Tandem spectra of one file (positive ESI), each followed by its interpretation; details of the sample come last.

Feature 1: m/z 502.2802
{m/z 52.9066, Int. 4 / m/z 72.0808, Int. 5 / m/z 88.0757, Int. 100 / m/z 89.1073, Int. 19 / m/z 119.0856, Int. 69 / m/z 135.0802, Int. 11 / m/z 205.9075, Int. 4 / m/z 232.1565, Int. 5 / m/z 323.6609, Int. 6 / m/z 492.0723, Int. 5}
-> Low-mass fragments fit 135.0802 C9H11O+, 119.0856 C9H11+, 89.1073 C4H13N2+, 88.0757 C4H10NO+. Formula: undetermined. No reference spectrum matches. tR 333 s.

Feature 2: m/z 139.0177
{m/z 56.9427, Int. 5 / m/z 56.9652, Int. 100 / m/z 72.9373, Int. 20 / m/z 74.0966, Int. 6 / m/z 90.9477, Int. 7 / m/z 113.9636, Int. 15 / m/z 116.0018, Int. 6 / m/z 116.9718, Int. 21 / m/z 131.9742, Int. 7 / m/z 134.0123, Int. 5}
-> Likely inorganic or metal-containing ion. Estimated probability 0.80. tR 335 s.

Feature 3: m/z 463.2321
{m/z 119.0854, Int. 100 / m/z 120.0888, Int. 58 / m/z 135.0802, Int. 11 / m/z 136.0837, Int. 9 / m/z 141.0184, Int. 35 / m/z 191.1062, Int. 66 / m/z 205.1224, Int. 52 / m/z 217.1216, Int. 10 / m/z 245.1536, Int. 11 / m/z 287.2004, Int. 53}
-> Tentative composition C25H35O8+. This scan alone may not settle the call. Estimated probability 0.83. tR 335 s.
Annotated peaks: 287.2004 C19H27O2+ | 245.1536 C16H21O2+ | 217.1216 C14H17O2+ | 205.1224 C13H17O2+ | 191.1062 C12H15O2+ | 141.0184 C6H5O4+ | 135.0802 C9H11O+ | 119.0854 C9H11+

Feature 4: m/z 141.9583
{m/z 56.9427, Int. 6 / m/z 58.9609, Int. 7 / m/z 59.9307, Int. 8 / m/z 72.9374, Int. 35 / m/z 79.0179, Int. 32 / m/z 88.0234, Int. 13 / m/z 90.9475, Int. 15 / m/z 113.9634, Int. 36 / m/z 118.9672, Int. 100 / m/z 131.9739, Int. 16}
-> Likely inorganic or metal-containing ion. Estimated probability 0.80. tR 335 s.

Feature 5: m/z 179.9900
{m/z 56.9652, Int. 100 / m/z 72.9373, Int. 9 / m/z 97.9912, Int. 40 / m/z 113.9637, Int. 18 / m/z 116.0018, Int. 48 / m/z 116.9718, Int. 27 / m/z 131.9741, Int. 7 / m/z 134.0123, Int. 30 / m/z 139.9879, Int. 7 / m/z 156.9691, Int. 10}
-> Likely inorganic or metal-containing ion. Estimated probability 0.80. tR 336 s.

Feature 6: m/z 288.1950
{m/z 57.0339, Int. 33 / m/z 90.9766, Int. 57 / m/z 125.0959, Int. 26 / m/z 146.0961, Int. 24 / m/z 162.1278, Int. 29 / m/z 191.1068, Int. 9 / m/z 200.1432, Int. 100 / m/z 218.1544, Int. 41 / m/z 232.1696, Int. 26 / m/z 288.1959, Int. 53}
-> Tentative composition C18H26NO2+. This scan alone may not settle the call. Estimated probability 0.84. tR 338 s.
Annotated peaks: 288.1959 C18H26NO2+ (precursor) | 232.1696 C15H22NO+ loss of C3H4O | 218.1544 C14H20NO+ loss of C4H6O | 200.1432 C14H18N+ loss of C4H8O2 | 191.1068 C12H15O2+ loss of C6H11N | 162.1278 C11H16N+ | 146.0961 C10H12N+ | 125.0959 C8H13O+ | 57.0339 C3H5O+

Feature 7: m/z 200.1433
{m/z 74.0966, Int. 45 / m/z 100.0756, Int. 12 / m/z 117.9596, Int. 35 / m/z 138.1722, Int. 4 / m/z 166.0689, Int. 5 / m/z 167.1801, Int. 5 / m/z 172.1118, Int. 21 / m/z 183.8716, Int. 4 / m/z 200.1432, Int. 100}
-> Composition C14H18N+; not identified further. This scan alone may not settle the call. Estimated probability 0.91. tR 338 s.
Annotated peaks: 200.1432 C14H18N+ (precursor) | 172.1118 C12H14N+ loss of C2H4 | 74.0966 C4H12N+

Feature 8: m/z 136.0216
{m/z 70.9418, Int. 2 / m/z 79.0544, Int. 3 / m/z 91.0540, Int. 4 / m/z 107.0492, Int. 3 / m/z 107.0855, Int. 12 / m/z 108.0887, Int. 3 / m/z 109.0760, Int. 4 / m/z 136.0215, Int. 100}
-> Tentative composition C7H6NS+. tR 338 s.

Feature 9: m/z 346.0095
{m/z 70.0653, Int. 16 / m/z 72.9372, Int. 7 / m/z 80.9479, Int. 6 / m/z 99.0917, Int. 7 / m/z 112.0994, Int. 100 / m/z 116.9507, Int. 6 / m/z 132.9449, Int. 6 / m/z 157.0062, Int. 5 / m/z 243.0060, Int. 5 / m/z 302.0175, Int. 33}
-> Low-mass fragments fit 99.0917 C5H11N2+, 70.0653 C4H8N+. Formula: undetermined. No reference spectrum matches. tR 339 s.

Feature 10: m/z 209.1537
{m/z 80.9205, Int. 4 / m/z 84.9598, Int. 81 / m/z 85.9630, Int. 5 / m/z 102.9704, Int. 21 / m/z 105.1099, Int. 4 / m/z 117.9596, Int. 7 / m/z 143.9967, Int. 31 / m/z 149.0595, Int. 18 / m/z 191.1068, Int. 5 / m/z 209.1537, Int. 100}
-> Tentative composition C13H21O2+. This scan alone may not settle the call. Some main peaks are unassigned, so the spectrum may be mixed. tR 342 s.

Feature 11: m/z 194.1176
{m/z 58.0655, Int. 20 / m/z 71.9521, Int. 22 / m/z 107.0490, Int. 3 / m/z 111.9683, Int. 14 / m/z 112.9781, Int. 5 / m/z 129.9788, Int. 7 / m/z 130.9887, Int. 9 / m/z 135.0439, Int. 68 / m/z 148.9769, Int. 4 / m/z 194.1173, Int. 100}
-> Likely formula C11H16NO2 ([M]+, ion C11H16NO2+). Estimated probability 0.81. tR 343 s.
Annotated peaks: 194.1173 C11H16NO2+ (precursor) | 135.0439 C8H7O2+ loss of C3H9N | 107.0490 C7H7O+ loss of C4H9NO | 58.0655 C3H8N+
Ranked candidates for C11H16NO2 [M]+: (4-carboxyphenyl)methyl-trimethylazanium, C[N+](C)(C)Cc1ccc(C(=O)O)cc1 48% | (3-carboxyphenyl)methyl-trimethylazanium, C[N+](C)(C)Cc1cccc(C(=O)O)c1 3% | something else 49%

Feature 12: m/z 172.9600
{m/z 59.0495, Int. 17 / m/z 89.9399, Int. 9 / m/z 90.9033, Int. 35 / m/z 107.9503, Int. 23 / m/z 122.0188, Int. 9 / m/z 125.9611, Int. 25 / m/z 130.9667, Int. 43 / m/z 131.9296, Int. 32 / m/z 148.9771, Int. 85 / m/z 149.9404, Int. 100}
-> Likely inorganic or metal-containing ion. Estimated probability 0.80. tR 343 s.

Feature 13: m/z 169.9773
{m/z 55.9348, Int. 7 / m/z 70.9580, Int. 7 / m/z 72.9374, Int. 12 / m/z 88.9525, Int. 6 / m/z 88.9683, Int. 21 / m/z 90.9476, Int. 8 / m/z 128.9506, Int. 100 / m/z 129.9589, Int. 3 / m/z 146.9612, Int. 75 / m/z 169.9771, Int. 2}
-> Likely inorganic or metal-containing ion. Estimated probability 0.80. tR 345 s.

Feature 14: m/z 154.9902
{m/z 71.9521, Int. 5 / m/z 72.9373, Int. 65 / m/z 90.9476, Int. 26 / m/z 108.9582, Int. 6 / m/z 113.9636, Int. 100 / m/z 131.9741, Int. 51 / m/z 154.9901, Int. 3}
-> Likely inorganic or metal-containing ion. Estimated probability 0.80. tR 346 s.

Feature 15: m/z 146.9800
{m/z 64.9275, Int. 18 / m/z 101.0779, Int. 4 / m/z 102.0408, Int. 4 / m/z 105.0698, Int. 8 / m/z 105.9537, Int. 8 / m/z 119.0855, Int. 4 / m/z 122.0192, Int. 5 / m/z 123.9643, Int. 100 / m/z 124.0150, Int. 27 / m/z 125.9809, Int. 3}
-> Likely inorganic or metal-containing ion. This scan alone may not settle the call. Estimated probability 0.78. tR 346 s.

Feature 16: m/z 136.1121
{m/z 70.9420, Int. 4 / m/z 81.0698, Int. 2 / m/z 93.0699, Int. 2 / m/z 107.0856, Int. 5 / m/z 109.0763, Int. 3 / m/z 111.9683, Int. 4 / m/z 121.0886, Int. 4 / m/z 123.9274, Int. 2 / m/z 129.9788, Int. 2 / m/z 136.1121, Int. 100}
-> Composition C9H14N+; not identified further. tR 347 s.

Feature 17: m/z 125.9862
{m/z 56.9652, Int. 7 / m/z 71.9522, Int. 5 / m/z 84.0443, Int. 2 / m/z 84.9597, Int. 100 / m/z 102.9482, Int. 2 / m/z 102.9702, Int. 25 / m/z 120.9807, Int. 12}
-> Reads as calcium adduct ion (CaC3H4NO2+). Estimated probability 0.65. tR 347 s.

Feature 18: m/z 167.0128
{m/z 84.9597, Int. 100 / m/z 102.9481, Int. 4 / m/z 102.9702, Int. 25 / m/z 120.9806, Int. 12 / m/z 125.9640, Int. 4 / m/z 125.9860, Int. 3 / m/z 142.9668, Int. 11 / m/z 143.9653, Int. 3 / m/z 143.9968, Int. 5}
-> Likely inorganic or metal-containing ion. Estimated probability 0.80. tR 347 s.

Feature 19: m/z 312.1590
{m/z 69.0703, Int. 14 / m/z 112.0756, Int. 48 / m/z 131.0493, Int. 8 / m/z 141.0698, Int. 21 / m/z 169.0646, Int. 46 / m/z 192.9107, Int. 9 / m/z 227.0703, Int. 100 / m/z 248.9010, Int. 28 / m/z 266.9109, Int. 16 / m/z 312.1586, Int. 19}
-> Tentatively Piperettine, O=C(C=CC=CC=Cc1ccc2c(c1)OCO2)N1CCCCC1 (C19H21NO3, [M+H]+). Estimated probability 0.70. tR 348 s.
Annotated peaks: 312.1586 C19H22NO3+ (precursor) | 227.0703 C14H11O3+ loss of C5H11N | 169.0646 C12H9O+ | 141.0698 C11H9+ | 131.0493 C9H7O+ | 112.0756 C6H10NO+ | 69.0703 C5H9+
Ranked candidates for C19H21NO3 [M+H]+: Piperettine, O=C(C=CC=CC=Cc1ccc2c(c1)OCO2)N1CCCCC1 70% | something else 30%

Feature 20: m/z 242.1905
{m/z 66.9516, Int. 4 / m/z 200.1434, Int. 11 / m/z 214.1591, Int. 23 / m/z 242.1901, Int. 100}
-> Likely formula C17H23N ([M+H]+, ion C17H24N+). Estimated probability 0.74. tR 348 s.
Annotated peaks: 242.1901 C17H24N+ (precursor) | 214.1591 C15H20N+ loss of C2H4 | 200.1434 C14H18N+ loss of C3H6
Ranked candidates: CCc1c2c3c(cc1=C(C)C)CCC[N+]=3CCC2 as [M]+ 11% | CC=Cc1cc2c(cc1C)NC1(C)CCCCC21 as [M+H]+ 7% | Cc1cc2c3c4c1CCCN4CCC3(C)CCC2 as [M+H]+ 4% | something else 78%

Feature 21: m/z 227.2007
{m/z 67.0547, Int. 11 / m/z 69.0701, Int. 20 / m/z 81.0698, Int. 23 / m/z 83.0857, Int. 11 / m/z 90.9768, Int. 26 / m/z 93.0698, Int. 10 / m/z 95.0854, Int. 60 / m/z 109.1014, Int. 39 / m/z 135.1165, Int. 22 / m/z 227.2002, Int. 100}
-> Likely formula C14H26O2 ([M+H]+, ion C14H27O2+). Estimated probability 0.89. tR 349 s.
Annotated peaks: 227.2002 C14H27O2+ (precursor) | 109.1014 C8H13+ | 95.0854 C7H11+ | 93.0698 C7H9+ | 83.0857 C6H11+ | 81.0698 C6H9+ | 69.0701 C5H9+ | 67.0547 C5H7+
Ranked candidates for C14H26O2 [M+H]+: oxacyclopentadecan-8-one, O=C1CCCCCCCOCCCCCC1 6% | 14-hydroxytetradec-9-en-2-one, CC(=O)CCCCCCC=CCCCCO 5% | tetradeca-5,9-diene-1,14-diol, OCCCCC=CCCC=CCCCCO 4% | something else 85%

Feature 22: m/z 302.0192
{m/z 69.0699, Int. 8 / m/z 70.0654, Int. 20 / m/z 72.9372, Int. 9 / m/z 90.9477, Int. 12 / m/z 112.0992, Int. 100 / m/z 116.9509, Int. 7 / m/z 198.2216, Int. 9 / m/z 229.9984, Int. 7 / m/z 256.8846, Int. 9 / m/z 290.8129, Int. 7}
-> Likely inorganic or metal-containing ion. This scan alone may not settle the call. Estimated probability 0.78. tR 350 s.

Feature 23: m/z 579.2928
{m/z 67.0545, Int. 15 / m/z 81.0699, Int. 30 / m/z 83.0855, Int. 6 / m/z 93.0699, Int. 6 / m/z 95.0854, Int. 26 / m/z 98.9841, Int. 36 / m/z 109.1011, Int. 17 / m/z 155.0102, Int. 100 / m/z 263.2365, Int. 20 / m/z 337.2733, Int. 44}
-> Tentative composition C27H48O11P+. Estimated probability 0.81. tR 351 s.
Annotated peaks: 337.2733 C21H37O3+ | 263.2365 C18H31O+ | 155.0102 C3H8O5P+ | 109.1011 C8H13+ | 98.9841 H4O4P+ | 95.0854 C7H11+ | 93.0699 C7H9+ | 83.0855 C6H11+ | 81.0699 C6H9+ | 67.0545 C5H7+

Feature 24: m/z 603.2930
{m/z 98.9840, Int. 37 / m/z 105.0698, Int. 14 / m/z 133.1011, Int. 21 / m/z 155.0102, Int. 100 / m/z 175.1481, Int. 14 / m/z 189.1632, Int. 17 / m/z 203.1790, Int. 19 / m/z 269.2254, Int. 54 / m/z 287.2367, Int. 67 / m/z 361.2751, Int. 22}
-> Tentative composition C29H48O11P+. Estimated probability 0.69. tR 353 s.
Annotated peaks: 287.2367 C20H31O+ | 269.2254 C20H29+ | 203.1790 C15H23+ | 189.1632 C14H21+ | 175.1481 C13H19+ | 155.0102 C3H8O5P+ | 133.1011 C10H13+ | 105.0698 C8H9+ | 98.9840 H4O4P+

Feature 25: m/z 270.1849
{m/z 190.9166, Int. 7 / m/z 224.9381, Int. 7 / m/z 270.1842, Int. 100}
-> Tentative composition C18H24NO+. This scan alone may not settle the call. tR 354 s.

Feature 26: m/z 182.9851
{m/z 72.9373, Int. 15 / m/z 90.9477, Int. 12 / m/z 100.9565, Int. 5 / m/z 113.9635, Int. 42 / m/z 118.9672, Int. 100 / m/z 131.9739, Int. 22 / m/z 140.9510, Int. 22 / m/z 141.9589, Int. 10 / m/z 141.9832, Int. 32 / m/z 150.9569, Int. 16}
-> Likely inorganic or metal-containing ion. Estimated probability 0.80. tR 354 s.

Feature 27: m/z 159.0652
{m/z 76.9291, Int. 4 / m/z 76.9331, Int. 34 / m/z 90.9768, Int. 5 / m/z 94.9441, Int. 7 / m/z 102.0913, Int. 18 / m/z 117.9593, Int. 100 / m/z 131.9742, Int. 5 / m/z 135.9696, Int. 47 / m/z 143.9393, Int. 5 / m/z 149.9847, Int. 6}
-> Likely inorganic or metal-containing ion. Estimated probability 0.80. tR 355 s.

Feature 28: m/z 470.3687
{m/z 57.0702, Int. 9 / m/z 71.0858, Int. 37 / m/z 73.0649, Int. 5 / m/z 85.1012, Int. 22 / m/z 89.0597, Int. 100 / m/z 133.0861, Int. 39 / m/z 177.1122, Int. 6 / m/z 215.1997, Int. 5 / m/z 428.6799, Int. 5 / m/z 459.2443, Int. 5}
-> [M+NH4]+ of C23H48O8; a weak lead is CCCCCCCCCOCCOCCOCCOCCOCCOCCOCCO or something close to it. Estimated probability 0.52. tR 355 s.
Annotated peaks: 215.1997 C13H27O2+ | 177.1122 C8H17O4+ | 133.0861 C6H13O3+ | 89.0597 C4H9O2+ | 85.1012 C6H13+ | 73.0649 C4H9O+ | 71.0858 C5H11+ | 57.0702 C4H9+
Ranked candidates for C23H48O8 [M+NH4]+: CCCCCCCCCOCCOCCOCCOCCOCCOCCOCCO 41% | CCC(C)CCCCCOCCOCCOCCOCCOCCOCCOCCO (in silico) 3% | CC(C)CCCCCCOCCOCCOCCOCCOCCOCCOCCO (in silico) 3% | something else 53%

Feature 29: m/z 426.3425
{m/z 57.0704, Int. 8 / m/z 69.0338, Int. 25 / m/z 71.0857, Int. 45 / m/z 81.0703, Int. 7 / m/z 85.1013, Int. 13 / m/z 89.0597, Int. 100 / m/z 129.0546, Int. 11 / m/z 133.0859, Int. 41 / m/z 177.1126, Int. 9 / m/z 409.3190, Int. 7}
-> [M+NH4]+ of C21H44O7; a weak lead is CCCCCCCCCOCCOCCOCCOCCOCCOCCO or something close to it. Estimated probability 0.51. tR 355 s.
Annotated peaks: 177.1126 C8H17O4+ | 133.0859 C6H13O3+ | 129.0546 C6H9O3+ | 89.0597 C4H9O2+ | 85.1013 C6H13+ | 81.0703 C6H9+ | 71.0857 C5H11+ | 69.0338 C4H5O+ | 57.0704 C4H9+
Ranked candidates for C21H44O7 [M+NH4]+: CCCCCCCCCOCCOCCOCCOCCOCCOCCO 37% | CC(C)CCCCCCOCCOCCOCCOCCOCCOCCO (in silico) 4% | something else 59%

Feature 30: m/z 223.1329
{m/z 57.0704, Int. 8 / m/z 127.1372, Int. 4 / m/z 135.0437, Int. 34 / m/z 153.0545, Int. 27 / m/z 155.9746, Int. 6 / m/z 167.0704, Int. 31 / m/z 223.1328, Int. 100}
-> Likely formula C13H18O3 ([M+H]+, ion C13H19O3+). Estimated probability 0.84. tR 361 s.
Annotated peaks: 223.1328 C13H19O3+ (precursor) | 167.0704 C9H11O3+ loss of C4H8 | 153.0545 C8H9O3+ loss of C5H10 | 135.0437 C8H7O2+ loss of C5H12O | 57.0704 C4H9+

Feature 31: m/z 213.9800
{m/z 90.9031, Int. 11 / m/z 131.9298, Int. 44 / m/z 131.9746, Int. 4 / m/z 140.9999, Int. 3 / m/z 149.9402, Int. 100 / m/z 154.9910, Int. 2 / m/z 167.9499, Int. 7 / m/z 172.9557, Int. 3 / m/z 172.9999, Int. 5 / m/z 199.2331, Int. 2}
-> Likely inorganic or metal-containing ion. Estimated probability 0.80. tR 362 s.

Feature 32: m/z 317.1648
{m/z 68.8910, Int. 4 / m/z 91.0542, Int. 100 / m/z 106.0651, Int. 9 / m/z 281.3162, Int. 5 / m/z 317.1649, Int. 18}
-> Likely formula C21H20N2O ([M+H]+, ion C21H21N2O+). Estimated probability 0.90. tR 367 s.
Annotated peaks: 317.1649 C21H21N2O+ (precursor) | 106.0651 C7H8N+ | 91.0542 C7H7+
Ranked candidates for C21H20N2O [M+H]+: N,N-dibenzyl-N'-phenylurea, O=C(Nc1ccccc1)N(Cc1ccccc1)Cc1ccccc1 33% | something else 67%

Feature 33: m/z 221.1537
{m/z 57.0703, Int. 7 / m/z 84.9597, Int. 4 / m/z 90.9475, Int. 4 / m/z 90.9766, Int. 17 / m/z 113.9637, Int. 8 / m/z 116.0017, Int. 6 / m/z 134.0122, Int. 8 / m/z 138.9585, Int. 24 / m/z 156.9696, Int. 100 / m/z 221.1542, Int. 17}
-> Tentative composition C14H21O2+. This scan alone may not settle the call. Some main peaks are unassigned, so the spectrum may be mixed. tR 368 s.

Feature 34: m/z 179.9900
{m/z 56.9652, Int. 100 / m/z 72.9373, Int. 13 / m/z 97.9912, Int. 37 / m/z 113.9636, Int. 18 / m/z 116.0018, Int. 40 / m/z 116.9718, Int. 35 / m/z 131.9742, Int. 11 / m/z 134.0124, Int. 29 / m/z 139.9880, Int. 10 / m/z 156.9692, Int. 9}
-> Likely inorganic or metal-containing ion. Estimated probability 0.80. tR 369 s.

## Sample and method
Species: Homo sapiens
MS platform: Q Exactive
Study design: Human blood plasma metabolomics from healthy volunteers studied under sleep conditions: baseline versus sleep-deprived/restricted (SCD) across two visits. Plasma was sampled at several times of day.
Clinical group: sleep deprivation
Sampling clock time: 5:20
Extract: methanol-water (4:1)
Method: C18 positive mode Q Exactive
Time: Visit1
Material: blood plasma
Dataset: ONR Primary - Human-Plasma
MassIVE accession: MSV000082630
